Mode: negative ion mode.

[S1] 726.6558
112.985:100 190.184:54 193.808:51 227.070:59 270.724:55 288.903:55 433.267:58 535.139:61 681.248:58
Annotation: Ion formula probably C44H88NO6-. A better scan would help confirm this. Much of the strong signal is not assigned to this ion. The spectrum may be mixed. tR 10.5 min. CE 35.

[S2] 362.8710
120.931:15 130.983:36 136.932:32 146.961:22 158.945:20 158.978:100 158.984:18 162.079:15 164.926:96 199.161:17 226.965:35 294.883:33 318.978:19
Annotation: Reads as inorganic or metal-containing ion. Estimated probability 0.80. The spectrum may be mixed. tR 15.0 min. CE 35.

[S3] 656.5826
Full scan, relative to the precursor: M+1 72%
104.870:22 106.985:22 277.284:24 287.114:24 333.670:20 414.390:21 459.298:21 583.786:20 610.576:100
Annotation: Mass differences fit CH2O2 to 610.576. Assigned ions: 610.576 C38H76NO4-, 414.390 C25H52NO3-. Ion formula probably C39H78NO6-. Estimated probability 0.81. tR 8.9 min. CE 35.

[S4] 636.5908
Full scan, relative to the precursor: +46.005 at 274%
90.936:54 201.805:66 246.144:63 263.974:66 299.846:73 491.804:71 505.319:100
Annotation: Reads as inorganic or metal-containing ion. Estimated probability 0.65. tR 9.6 min. CE 35.

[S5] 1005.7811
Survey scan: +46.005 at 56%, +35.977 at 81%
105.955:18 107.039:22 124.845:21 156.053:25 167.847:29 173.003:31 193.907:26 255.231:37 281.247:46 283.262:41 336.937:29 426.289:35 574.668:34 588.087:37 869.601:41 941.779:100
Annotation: Ion formula probably C67H105O6-. A better scan would help confirm this. tR 9.4 min. CE 35.

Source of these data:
Organism or sample type: Homo sapiens
Acquired on: Obitrap ID-X Tribrid
Material: tibial bone
Clinical group: deceased body donor
Method: HILIC, negative ESI, metabolomics
Time: 2-10 days (fresh, pre-placement)
Decomposition stage: Fresh
Dataset: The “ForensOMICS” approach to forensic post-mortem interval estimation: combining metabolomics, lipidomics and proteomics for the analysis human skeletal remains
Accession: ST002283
